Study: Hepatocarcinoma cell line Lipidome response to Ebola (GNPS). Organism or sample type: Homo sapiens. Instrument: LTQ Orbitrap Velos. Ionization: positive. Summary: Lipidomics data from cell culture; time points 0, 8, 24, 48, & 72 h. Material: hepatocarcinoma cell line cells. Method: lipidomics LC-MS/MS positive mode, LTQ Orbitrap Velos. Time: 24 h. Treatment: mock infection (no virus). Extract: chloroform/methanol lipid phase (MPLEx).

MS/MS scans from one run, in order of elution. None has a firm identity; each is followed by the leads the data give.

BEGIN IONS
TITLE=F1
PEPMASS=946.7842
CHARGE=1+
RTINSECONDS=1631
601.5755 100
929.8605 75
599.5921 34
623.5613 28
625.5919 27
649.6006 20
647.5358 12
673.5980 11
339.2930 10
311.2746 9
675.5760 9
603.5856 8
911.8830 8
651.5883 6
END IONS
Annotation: Fragments: 651.5883 C48H75+, 625.5919 C43H77O2+, 623.5613 C39H75O5+, 603.5856 C44H75+, 601.5755 C37H77O5+, 311.2746 C23H35+. Likely formula C61H100O6 ([M+NH4]+, ion C61H104NO6+).

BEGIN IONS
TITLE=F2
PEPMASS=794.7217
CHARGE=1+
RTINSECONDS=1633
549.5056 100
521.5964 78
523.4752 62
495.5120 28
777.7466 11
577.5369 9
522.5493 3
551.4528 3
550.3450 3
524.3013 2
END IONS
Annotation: Best ion formula, uncertain: C49H96NO6+.

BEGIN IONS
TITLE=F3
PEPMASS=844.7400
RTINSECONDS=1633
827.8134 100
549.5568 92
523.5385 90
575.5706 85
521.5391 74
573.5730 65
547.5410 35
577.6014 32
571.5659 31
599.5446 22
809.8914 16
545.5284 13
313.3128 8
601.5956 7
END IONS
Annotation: Best ion formula, uncertain: C53H98NO6+.

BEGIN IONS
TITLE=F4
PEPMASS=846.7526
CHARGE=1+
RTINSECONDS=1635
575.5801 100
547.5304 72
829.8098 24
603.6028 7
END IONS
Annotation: Best ion formula, uncertain: C53H100NO6+.

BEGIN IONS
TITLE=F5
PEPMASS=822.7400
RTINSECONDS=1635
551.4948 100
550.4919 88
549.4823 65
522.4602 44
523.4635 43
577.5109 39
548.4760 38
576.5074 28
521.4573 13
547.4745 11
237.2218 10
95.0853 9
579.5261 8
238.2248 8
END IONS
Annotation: Small ions: 95.0853 C7H11+. No formula scored well. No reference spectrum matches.

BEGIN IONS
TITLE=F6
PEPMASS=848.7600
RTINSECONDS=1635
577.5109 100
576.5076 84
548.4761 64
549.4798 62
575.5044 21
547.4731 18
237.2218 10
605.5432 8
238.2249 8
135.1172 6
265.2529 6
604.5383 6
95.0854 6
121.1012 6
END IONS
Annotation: Best ion formula, uncertain: C53H100NO6+. What was isolated is the M+2 isotope of that ion.

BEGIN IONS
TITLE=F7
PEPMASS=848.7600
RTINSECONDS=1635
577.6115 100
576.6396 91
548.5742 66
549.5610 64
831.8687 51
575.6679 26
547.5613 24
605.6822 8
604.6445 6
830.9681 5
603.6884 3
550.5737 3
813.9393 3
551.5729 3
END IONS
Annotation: Ion formula C53H100NO6+; adduct and structure open. What was isolated is the M+2 isotope of that ion.

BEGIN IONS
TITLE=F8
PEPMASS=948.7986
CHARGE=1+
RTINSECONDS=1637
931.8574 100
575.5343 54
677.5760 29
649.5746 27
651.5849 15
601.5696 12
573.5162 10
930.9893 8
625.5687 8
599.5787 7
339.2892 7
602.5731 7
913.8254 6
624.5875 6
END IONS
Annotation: Best ion formula, uncertain: C61H106NO6+.
